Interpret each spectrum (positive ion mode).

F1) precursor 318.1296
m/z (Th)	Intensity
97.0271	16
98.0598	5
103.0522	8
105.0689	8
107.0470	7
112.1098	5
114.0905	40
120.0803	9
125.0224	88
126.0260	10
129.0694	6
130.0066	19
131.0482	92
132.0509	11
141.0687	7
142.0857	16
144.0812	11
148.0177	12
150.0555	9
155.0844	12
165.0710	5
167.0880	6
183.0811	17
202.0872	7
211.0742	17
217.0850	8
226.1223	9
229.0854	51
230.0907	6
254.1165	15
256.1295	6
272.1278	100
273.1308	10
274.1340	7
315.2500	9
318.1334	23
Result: Probably not a sample metabolite as such: calcium adduct ion, CaC17H26OS+. Estimated probability 0.57. Retention 4.5 min.

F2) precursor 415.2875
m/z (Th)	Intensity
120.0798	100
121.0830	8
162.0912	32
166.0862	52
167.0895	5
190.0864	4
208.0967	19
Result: Formula candidates: C20H39N4O5+ (100% of fragment height). Retention 4.5 min.

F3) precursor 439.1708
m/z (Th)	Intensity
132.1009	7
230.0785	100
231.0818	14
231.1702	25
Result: Unknown. Retention 4.5 min.

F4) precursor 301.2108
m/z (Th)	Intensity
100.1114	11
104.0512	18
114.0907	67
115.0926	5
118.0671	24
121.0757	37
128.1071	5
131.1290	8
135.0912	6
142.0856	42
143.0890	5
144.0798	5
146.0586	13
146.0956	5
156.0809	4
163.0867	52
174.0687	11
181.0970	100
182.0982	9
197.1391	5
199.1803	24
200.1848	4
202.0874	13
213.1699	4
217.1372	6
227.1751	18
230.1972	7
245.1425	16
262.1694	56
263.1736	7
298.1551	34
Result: Fragments with one fitting formula: 131.1290 C5H15N4+, 100.1114 C6H14N+. Retention 4.7 min.

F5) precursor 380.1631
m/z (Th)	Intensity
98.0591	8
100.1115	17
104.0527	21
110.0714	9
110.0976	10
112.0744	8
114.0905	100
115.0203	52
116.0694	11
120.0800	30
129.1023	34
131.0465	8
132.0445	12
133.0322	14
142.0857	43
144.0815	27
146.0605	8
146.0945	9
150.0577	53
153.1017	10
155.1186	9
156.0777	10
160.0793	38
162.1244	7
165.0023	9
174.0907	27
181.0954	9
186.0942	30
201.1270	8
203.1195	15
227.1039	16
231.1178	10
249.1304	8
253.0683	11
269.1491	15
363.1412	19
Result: Fragments with one fitting formula: 155.1186 C8H15N2O+, 116.0694 C5H10NO2+, 110.0976 C7H12N+, 100.1115 C6H14N+. Retention 4.7 min.

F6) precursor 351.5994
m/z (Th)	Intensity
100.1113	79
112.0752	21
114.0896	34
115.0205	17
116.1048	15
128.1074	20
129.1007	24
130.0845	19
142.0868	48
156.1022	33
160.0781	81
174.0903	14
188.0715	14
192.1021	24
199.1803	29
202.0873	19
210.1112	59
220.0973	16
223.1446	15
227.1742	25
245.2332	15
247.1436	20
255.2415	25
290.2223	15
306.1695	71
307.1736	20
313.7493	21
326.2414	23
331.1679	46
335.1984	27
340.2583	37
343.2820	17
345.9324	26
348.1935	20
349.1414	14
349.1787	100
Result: Fragments with one fitting formula: 100.1113 C6H14N+. Retention 4.7 min.

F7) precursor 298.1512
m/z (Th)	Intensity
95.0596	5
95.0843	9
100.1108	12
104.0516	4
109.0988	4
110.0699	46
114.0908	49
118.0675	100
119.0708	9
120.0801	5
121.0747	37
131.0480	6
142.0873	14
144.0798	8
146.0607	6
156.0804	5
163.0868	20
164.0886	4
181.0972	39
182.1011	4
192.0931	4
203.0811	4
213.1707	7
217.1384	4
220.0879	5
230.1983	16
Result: Fragments with one fitting formula: 142.0873 C7H12NO2+, 100.1108 C6H14N+. Retention 4.7 min.

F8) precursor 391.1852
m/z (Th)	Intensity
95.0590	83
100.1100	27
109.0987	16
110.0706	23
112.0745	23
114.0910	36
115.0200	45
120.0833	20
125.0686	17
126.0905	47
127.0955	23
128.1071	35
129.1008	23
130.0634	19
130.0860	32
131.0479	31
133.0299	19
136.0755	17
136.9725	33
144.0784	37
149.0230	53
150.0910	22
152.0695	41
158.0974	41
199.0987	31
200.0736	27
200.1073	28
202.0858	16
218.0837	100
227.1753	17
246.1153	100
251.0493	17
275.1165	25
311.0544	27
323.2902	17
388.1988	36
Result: Fragments with one fitting formula: 100.1100 C6H14N+. Retention 4.7 min.

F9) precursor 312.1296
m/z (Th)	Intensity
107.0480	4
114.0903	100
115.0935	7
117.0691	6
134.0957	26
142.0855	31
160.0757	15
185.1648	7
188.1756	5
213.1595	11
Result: No confident match or formula. Retention 4.7 min.

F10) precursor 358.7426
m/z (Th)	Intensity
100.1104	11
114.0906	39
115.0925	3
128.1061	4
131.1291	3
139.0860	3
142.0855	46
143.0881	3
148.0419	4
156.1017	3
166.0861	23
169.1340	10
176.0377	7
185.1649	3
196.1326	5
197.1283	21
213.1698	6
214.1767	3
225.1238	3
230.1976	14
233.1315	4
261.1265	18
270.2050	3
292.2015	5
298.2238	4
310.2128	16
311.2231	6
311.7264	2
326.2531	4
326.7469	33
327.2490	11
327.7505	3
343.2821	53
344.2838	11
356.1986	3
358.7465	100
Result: Fragments with one fitting formula: 131.1291 C5H15N4+, 100.1104 C6H14N+. Retention 4.7 min.

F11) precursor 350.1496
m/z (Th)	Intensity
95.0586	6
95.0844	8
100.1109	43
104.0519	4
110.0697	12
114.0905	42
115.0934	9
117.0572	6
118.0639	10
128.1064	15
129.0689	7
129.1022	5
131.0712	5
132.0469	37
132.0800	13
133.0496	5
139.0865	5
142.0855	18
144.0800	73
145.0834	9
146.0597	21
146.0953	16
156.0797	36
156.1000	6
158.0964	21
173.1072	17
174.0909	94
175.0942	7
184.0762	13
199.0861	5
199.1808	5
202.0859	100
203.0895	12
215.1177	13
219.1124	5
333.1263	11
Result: Formula candidates: C17H24N3O3S+ (100% of fragment height). Losses from the precursor: NH3 to 333.1263. Fragments with one fitting formula: 100.1109 C6H14N+. Retention 4.9 min.

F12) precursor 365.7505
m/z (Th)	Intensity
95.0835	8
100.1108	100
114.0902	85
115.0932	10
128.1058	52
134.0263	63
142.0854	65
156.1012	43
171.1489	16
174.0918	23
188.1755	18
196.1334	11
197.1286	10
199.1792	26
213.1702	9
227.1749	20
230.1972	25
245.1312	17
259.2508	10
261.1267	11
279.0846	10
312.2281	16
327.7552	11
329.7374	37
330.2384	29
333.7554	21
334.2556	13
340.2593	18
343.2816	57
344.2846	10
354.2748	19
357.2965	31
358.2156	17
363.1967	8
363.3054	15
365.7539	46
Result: Fragments with one fitting formula: 100.1108 C6H14N+. Retention 4.9 min.

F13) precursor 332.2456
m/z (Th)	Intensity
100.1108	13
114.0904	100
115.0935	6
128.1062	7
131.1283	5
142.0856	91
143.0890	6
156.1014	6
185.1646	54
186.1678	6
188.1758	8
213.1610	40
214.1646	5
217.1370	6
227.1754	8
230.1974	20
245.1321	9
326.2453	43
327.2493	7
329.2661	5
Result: Fragments with one fitting formula: 131.1283 C5H15N4+, 100.1108 C6H14N+. Retention 5.0 min.

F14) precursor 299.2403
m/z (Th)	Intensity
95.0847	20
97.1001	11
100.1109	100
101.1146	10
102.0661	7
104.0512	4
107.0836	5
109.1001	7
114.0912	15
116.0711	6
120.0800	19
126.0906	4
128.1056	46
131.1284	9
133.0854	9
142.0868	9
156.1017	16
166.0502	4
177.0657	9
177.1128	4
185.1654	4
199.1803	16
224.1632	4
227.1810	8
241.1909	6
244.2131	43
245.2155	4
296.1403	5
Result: Fragments with one fitting formula: 131.1284 C5H15N4+, 100.1109 C6H14N+, 97.1001 C7H13+. Retention 5.1 min.

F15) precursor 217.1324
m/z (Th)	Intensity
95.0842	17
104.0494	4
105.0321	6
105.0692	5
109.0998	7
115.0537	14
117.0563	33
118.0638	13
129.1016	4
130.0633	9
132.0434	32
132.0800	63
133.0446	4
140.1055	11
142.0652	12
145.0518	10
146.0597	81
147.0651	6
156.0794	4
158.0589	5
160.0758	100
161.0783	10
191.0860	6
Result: Ion C13H17N2O+, likely [M+H]+ of C13H16N2O; structure open. Estimated probability 0.87. Retention 5.1 min.
Chance of each structure for C13H16N2O [M+H]+: Oxantel, CN1CCCN=C1C=Cc1cccc(O)c1, p=10%; something else, p=90%
Peak assignments: 160.0758 C10H10NO+ loss of C3H7N; 158.0589 C10H8NO+ loss of C3H9N; 156.0794 C11H10N+ loss of C2H7NO; 146.0597 C9H8NO+ loss of C4H9N; 142.0652 C10H8N+ loss of C3H9NO; 140.1055 C8H14NO+ loss of C5H3N; 132.0800 C9H10N+ loss of C4H7NO; 132.0434 C8H6NO+ loss of C5H11N; 130.0633 C9H8N+ loss of C4H9NO; 129.1016 C6H13N2O+ loss of C7H4; 118.0638 C8H8N+ loss of C5H9NO; 115.0537 C9H7+; 109.0998 C8H13+; 105.0692 C8H9+; 105.0321 C7H5O+; 104.0494 C7H6N+; 95.0842 C7H11+

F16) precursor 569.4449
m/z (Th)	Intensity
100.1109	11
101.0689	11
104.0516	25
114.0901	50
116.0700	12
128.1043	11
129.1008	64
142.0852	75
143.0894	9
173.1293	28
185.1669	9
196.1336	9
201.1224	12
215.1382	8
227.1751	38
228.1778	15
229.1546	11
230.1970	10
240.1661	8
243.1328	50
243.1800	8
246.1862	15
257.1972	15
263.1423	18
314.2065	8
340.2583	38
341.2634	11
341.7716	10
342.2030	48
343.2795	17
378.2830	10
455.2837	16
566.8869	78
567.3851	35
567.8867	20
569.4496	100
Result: Fragments with one fitting formula: 116.0700 C5H10NO2+, 101.0689 C4H9N2O+, 100.1109 C6H14N+. Retention 5.1 min.

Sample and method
Species: Photorhabdus or Xenorhabdus
Acquired on: impact
Preparation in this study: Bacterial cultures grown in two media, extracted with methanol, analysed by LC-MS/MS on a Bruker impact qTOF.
Extract: methanol
Method: Bruker impact qTOF LC-MS/MS
Material: bacterial culture extract
Data set: PhotoXeno Thai screen
